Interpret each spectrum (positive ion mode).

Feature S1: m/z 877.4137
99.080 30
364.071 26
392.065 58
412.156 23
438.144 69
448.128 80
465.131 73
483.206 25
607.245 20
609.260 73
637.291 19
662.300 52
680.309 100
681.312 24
Small ions: 99.080 C6H11O+. No confident formula. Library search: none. RT 8.2 min.

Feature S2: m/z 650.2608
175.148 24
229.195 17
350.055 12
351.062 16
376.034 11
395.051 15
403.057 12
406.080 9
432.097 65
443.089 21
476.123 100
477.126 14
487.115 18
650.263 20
No confident formula. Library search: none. RT 8.2 min.

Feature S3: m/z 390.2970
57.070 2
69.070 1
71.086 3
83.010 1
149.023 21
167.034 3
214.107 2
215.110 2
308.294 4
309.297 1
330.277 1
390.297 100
Ion formula probably C22H41NNaO3+. RT 8.3 min.

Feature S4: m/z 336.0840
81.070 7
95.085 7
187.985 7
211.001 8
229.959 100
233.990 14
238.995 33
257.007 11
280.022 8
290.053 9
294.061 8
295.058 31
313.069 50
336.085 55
Small ions: 95.085 C7H11+, 81.070 C6H9+. No confident formula. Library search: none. RT 8.3 min.

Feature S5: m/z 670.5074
89.060 13 C4H9O2+
133.086 8 C6H13O3+
177.112 2
283.263 100 C18H35O2+
284.266 11
306.169 1
[M+NH4]+ of C34H68O11; probably CCCCCCCCCCCCCCCC(=O)OCCOCCOCCOCCOCCOCCOCCOCCOCCO or a near isomer. Class: Fatty Acyls. (p = 0.71). RT 8.3 min.
Possible structures for C34H68O11 [M+NH4]+ (probability): CCCCCCCCCCCCCCCC(=O)OCCOCCOCCOCCOCCOCCOCCOCCOCCO: 71% | something else: 29%

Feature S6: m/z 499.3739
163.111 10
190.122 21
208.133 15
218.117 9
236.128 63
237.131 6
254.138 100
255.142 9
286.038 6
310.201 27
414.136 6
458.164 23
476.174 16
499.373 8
Ion formula probably C30H52NaO4+. This ion alone may not settle the call. Some main peaks are unassigned, so the spectrum may be mixed. RT 8.3 min.

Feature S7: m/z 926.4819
107.049 12 C7H7O+
133.065 8 C9H9O+
135.080 100 C9H11O+
136.083 4
147.080 5 C10H11O+
161.096 9 C11H13O+
173.096 22 C12H13O+
191.106 79 C12H15O2+
192.110 4
267.137 3
323.163 4
325.179 10 C21H25O3+
419.221 5 C27H31O4+
475.247 5 C30H35O5+
Tentatively CC(C)(c1ccc(OCC(O)COc2ccc(C(C)(C)c3ccc(OCC4CO4)cc3)cc2)cc1)c1ccc(OCC(O)COc2ccc(C(C)(C)c3ccc(OCC4CO4)cc3)cc2)cc1 (C57H64O10, [M+NH4]+). Class: Benzene and substituted derivatives. (p = 0.65). RT 8.3 min.
Possible structures for C57H64O10 [M+NH4]+ (probability): CC(C)(c1ccc(OCC(O)COc2ccc(C(C)(C)c3ccc(OCC4CO4)cc3)cc2)cc1)c1ccc(OCC(O)COc2ccc(C(C)(C)c3ccc(OCC4CO4)cc3)cc2)cc1: 65% | something else: 35%

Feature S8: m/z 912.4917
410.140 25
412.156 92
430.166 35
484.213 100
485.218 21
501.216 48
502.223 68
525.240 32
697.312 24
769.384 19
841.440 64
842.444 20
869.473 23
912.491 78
No confident formula. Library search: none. RT 8.3 min.

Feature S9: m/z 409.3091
57.070 11 C4H9+
62.060 12
69.070 38 C5H9+
83.085 14 C6H11+
95.085 4 C7H11+
173.096 8 C12H13O+
201.127 5 C14H17O+
267.174 21 C19H23O+
284.177 24 C19H24O2+•
285.183 11
311.294 10
328.320 9
391.299 7 C28H39O+ loss of H2O
409.309 100 precursor
Ion formula probably C28H41O2+. (p = 0.89). RT 8.3 min.

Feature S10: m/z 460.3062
69.070 16 C5H9+
105.070 27 C8H9+
119.085 19 C9H11+
161.132 100 C12H17+
168.102 75 C9H14NO2+
180.102 26 C10H14NO2+
189.127 19 C13H17O+
194.117 29 C11H16NO2+
198.112 53 C10H16NO3+
212.091 32 C10H14NO4+
261.185 30 C17H25O2+
310.282 15
410.268 21 C26H36NO3+ loss of CH6O2
428.279 70 C26H38NO4+ loss of CH4O
Ion C27H42NO5+, likely [M+H]+ of C27H41NO5; structure open. (p = 0.87). RT 8.4 min.

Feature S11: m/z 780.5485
57.070 6 C4H9+
67.054 7 C5H7+
71.085 5 C5H11+
81.070 10 C6H9+
86.096 44 C5H12N+
95.085 10 C7H11+
109.101 5 C8H13+
146.982 100 C2H5NaO4P+
575.502 9
597.484 30
598.487 7
721.476 20 C39H71NaO8P+ loss of C3H9N
722.479 5
780.549 22 precursor
Ion C42H80NNaO8P+, likely [M+Na]+ of C42H80NO8P; structure open. (p = 0.89). RT 8.4 min.

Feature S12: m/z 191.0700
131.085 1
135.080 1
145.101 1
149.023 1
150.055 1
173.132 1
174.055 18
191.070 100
Likely calcium adduct ion: CaC5H15N2O3+. A better scan would help confirm this. (p = 0.73). RT 8.4 min.

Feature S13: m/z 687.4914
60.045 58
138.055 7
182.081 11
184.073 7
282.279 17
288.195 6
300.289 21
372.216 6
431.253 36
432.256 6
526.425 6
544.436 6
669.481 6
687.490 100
Neutral losses: H2O to 669.481. Small ions: 138.055 C7H8NO2+, 60.045 C2H6NO+. Formula candidates: C40H67N2O7+ (96% of fragment height). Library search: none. RT 8.4 min.

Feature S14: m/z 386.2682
95.085 8 C7H11+
170.117 50 C9H16NO2+
173.132 30 C13H17+
175.148 12 C13H19+
182.117 7 C10H16NO2+
187.148 7 C14H19+
191.179 18 C14H23+
196.096 12 C10H14NO3+
196.133 28 C11H18NO2+
199.148 9 C15H19+
214.107 100
368.258 58 C24H34NO2+ loss of H2O
369.261 10
386.268 99 precursor
Ion C24H36NO3+, likely [M+H]+ of C24H35NO3; structure open. (p = 0.92). RT 8.4 min.

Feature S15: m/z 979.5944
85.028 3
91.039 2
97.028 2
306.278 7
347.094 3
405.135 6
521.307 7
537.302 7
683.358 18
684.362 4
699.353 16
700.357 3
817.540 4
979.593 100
Neutral losses: C6H10O5 to 817.540. Small ions: 97.028 C5H5O2+, 91.039 C3H7O3+, 85.028 C4H5O2+. No confident formula. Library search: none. RT 8.4 min.

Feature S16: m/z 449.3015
57.070 6 C4H9+
71.085 7 C5H11+
85.101 4 C6H13+
89.060 20
133.086 10
214.107 5
283.263 100 C18H35O2+
336.003 4
337.006 7
392.065 8
393.069 38
394.070 4
409.310 4
449.301 90 precursor
Ion formula probably C28H42NaO3+. A better scan would help confirm this. (p = 0.73). RT 8.4 min.

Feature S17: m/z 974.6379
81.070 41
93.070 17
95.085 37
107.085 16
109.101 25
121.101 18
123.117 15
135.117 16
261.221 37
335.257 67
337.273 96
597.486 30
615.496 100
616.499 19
Small ions: 135.117 C10H15+, 123.117 C9H15+, 121.101 C9H13+, 109.101 C8H13+, 107.085 C8H11+, 95.085 C7H11+, 93.070 C7H9+, 81.070 C6H9+. No confident formula. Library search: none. RT 8.4 min.

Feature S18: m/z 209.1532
67.054 19 C5H7+
81.070 44 C6H9+
93.070 17 C7H9+
95.085 44 C7H11+
107.085 23 C8H11+
112.039 16
131.085 14 C10H11+ loss of C3H10O2
149.132 13 C11H17+ loss of C2H4O2
154.050 100
168.065 16
168.102 20
173.132 38 C13H17+ loss of 2 H2O
191.143 20 C13H19O+ loss of H2O
209.153 42 precursor
Ion formula C13H21O2+; adduct and structure open. (p = 0.99). RT 8.5 min.

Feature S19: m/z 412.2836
69.070 11 C5H9+
170.117 17 C9H16NO2+
173.096 15 C12H13O+
182.117 71 C10H16NO2+
191.106 26 C12H15O2+
196.096 11 C10H14NO3+
213.163 15 C16H21+
214.107 100
217.195 9 C16H25+
225.163 10 C17H21+
231.174 9 C16H23O+
384.289 9 C25H38NO2+ loss of CO
394.273 26 C26H36NO2+ loss of H2O
412.283 58 precursor
Ion C26H38NO3+, likely [M+H]+ of C26H37NO3; structure open. (p = 0.80). RT 8.5 min.

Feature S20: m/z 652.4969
69.070 2
81.070 2
83.085 2
89.060 12
95.085 2
97.101 1
133.086 8
177.112 2
309.278 100 C20H37O2+
310.282 12
437.099 2
478.128 2
580.303 2
581.229 2
[M+NH4]+ of C34H66O10; a weak lead is CCCCCCCCC=CCCCCCCCC(=O)OCCOCCOCCOCCOCCOCCOCCOCCO or something close to it. Class: Fatty Acyls. (p = 0.59). RT 8.5 min.
Possible structures for C34H66O10 [M+NH4]+ (probability): CCCCCCCCC=CCCCCCCCC(=O)OCCOCCOCCOCCOCCOCCOCCOCCO: 59% | something else: 41%

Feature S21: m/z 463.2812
85.064 1 C5H9O+
95.085 1 C7H11+
131.047 1 C7H8NaO+
161.132 4 C12H17+
214.107 1
253.194 2 C19H25+
271.205 3 C19H27O+
285.221 2 C20H29O+
303.231 9 C20H31O2+
355.223 16 C21H32NaO3+
356.227 2
396.250 1
445.331 3
463.281 100 precursor
Ion C28H40NaO4+, likely [M+Na]+ of C28H40O4; structure open. (p = 0.79). RT 8.5 min.
Possible structures for C28H40O4 [M+Na]+ (probability): Jiangxienone, CC(C)C(C)C=CC(C)C1CCC2C(=CC(=O)OC3(C)CCC=CC3=O)C(=O)CCC21C: 43% | something else: 57%

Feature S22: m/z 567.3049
145.101 15 C11H13+
152.034 7 C7H6NO3+
170.044 7 C7H8NO4+
173.132 7 C13H17+
188.055 15 C7H10NO5+
198.112 34 C10H16NO3+
199.148 24 C15H19+
201.163 100 C15H21+
202.167 8
227.142 8 C16H19O+
342.205 5 C21H28NO3+
398.268 14 C25H36NO3+
424.247 33 C26H34NO4+
567.303 16 precursor
Ion formula probably C32H43N2O7+. (p = 0.58). RT 8.5 min.

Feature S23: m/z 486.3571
69.070 18 C5H9+
83.085 8 C6H11+
95.085 6 C7H11+
109.065 10 C7H9O+
125.132 7 C9H17+
149.132 21 C11H17+
191.106 12 C12H15O2+
219.210 6 C16H27+
315.231 100 C21H31O2+
316.234 11
333.241 6 C21H33O3+
443.089 9
445.214 11
446.260 8
Ion formula probably C30H48NO4+. This ion alone may not settle the call. (p = 0.71). RT 8.5 min.

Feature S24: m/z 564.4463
69.070 2
81.070 2
83.085 2
89.060 6
95.085 1
97.101 1
109.101 1
133.086 3
184.169 10 C11H22NO+
309.278 100 C20H37O2+
310.281 11
547.423 1
[M+NH4]+ of C30H58O8; probably CCCCCCCCC=CCCCCCCCC(=O)OCCOCCOCCOCCOCCOCCO or a near isomer. Class: Fatty Acyls. (p = 0.72). RT 8.5 min.
Possible structures for C30H58O8 [M+NH4]+ (probability): CCCCCCCCC=CCCCCCCCC(=O)OCCOCCOCCOCCOCCOCCO: 72% | something else: 28%

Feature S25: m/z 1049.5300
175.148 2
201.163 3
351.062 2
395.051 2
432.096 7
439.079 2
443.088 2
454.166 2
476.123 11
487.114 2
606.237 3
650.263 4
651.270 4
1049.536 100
No confident formula. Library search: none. RT 8.5 min.

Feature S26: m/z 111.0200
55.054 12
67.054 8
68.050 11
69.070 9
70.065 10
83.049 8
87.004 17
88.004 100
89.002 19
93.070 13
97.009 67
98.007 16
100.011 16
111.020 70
No confident formula. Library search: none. RT 8.5 min.

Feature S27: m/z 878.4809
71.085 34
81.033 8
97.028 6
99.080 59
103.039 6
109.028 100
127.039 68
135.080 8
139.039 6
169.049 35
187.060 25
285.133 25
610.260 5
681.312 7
Small ions: 169.049 C8H9O4+, 139.039 C7H7O3+, 135.080 C9H11O+, 127.039 C6H7O3+, 109.028 C6H5O2+, 103.039 C4H7O3+, 99.080 C6H11O+, 97.028 C5H5O2+, 81.033 C5H5O+, 71.085 C5H11+. No confident formula. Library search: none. RT 8.5 min.

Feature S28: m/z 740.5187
67.054 6 C5H7+
69.070 4 C5H9+
81.070 9 C6H9+
83.085 3
93.070 2
95.085 7 C7H11+
97.101 2
109.101 4
306.278 100 C20H36NO+
307.282 13
309.278 7 C20H37O2+
337.273 28 C21H37O3+
338.277 4
599.502 7 C39H67O4+
Ion C41H75NO8P+, likely [M+H]+ of C41H74NO8P; structure open. (p = 0.98). RT 8.6 min.
Possible structures for C41H74NO8P [M+H]+ (probability): LNAPE 18:2/N-18:2, CCCCCC=CCC=CCCCCCCCC(=O)NCCOP(=O)(O)OCC(O)COC(=O)CCCCCCCC=CCC=CCCCCC: 30% | something else: 70%

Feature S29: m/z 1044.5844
107.049 11 C7H7O+
133.065 8 C9H9O+
135.080 100 C9H11O+
136.084 4
147.080 4 C10H11O+
173.096 31 C12H13O+
191.106 38 C12H15O2+
285.148 4
309.205 10 C18H29O4+
325.179 22 C21H25O3+
327.195 4
457.236 7 C30H33O4+
475.246 4
741.376 4
Ion C63H82NO12+, likely [M+NH4]+ of C63H78O12; structure open. (p = 0.77). RT 8.6 min.

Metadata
Organism or sample type: Alternaria
Instrument: Q Exactive
Material: fungal culture extract
Method: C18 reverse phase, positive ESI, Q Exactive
Time: 3 weeks
Extract: ethyl acetate
Dataset: Chemical and Genetic Fungal Diversity
